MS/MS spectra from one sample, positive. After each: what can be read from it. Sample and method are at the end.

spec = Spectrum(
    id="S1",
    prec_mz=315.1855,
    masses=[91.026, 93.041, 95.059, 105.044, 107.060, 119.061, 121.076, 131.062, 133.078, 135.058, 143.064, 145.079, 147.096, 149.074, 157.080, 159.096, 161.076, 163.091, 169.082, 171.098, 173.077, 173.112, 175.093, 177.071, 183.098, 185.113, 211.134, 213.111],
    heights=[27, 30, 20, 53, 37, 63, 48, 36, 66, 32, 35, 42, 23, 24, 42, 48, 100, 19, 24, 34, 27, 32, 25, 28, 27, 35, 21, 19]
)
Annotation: Low-mass fragments fit 107.060 C6H7N2+. Retention time: 1.5 min.

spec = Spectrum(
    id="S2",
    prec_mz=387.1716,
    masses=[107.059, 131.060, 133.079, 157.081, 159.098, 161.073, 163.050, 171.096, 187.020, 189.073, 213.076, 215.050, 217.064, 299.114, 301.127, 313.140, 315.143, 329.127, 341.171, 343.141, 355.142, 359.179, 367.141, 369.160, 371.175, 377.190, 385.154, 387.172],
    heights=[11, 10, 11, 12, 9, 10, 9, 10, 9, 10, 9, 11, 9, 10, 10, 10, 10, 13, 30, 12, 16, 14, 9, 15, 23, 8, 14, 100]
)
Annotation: Mass differences fit H2O to 369.160. Retention time: 1.5 min.

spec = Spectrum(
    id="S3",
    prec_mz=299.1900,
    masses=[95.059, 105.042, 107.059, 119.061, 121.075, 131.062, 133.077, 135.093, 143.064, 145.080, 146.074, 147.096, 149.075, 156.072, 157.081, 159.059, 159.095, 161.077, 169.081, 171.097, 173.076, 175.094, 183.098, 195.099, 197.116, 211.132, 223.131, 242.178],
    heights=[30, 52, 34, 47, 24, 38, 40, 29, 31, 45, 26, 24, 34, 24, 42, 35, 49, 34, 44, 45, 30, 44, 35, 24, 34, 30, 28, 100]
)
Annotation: Unknown. Retention time: 1.5 min.

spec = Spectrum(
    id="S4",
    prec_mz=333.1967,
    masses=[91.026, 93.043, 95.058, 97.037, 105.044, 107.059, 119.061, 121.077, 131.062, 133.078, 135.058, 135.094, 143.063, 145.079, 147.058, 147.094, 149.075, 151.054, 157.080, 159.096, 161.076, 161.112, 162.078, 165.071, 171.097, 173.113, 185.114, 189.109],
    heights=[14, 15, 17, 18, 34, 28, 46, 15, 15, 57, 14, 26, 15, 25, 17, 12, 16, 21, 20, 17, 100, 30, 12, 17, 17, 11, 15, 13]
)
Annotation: Low-mass fragments fit 119.061 C7H7N2+. Retention time: 1.6 min.

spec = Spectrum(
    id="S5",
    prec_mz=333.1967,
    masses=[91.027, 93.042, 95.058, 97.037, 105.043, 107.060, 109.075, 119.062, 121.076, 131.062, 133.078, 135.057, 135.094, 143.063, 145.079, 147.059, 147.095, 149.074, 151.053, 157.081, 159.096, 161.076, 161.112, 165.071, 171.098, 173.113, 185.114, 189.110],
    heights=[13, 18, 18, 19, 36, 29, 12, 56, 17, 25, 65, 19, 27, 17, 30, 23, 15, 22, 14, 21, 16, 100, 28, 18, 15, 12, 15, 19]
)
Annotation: Low-mass fragments fit 107.060 C6H7N2+. Retention time: 1.6 min.

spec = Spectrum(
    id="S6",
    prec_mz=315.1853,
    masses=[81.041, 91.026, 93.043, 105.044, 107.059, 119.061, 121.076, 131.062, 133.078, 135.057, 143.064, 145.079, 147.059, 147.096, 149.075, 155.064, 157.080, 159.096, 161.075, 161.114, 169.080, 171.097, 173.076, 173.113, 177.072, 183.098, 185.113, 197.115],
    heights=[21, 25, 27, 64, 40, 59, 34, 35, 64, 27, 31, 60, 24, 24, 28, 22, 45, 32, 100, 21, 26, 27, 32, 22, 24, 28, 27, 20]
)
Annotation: Low-mass fragments fit 119.061 C7H7N2+. Retention time: 1.6 min.

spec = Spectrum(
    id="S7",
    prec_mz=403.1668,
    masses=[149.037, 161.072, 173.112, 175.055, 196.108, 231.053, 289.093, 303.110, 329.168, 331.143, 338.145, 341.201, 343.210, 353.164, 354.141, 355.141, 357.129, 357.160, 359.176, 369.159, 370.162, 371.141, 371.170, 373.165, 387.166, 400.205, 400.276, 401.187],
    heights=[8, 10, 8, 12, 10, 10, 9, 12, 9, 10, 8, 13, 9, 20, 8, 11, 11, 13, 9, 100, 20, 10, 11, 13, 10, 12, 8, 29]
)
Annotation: Mass differences fit CH4O to 371.141, CH2O2 to 357.160. Retention time: 1.6 min.

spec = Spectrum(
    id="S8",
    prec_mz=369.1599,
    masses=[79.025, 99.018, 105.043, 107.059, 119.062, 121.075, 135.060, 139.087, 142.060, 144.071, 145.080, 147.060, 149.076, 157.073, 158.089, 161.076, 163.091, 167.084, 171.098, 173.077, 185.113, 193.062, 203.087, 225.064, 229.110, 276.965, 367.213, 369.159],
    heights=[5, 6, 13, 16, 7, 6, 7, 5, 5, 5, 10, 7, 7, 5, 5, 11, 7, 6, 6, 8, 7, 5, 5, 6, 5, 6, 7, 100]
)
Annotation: Assigned ions: 225.064 C5H13N4O4S+, 193.062 C9H9N2O3+, 167.084 C5H15N2O2S+, 147.060 C5H11N2OS+, 139.087 C7H11N2O+, 135.060 C4H11N2OS+. Tentative composition C16H25N4O4S+. Retention time: 1.7 min.

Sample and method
Sample origin: Sarcophyton glaucum
MS platform: maXis
Material: soft coral crude extract
Latitude and longitude as deposited: 7.26 N, 134.52 E
Method: C18 reverse phase, ESI positive, maXis
Strain: S. glaucum clade D
Extract: dichloromethane-methanol (1:1)
Setting: Short Drop-Off, outer slope
Study: Sarcophyton coral samples from Palau
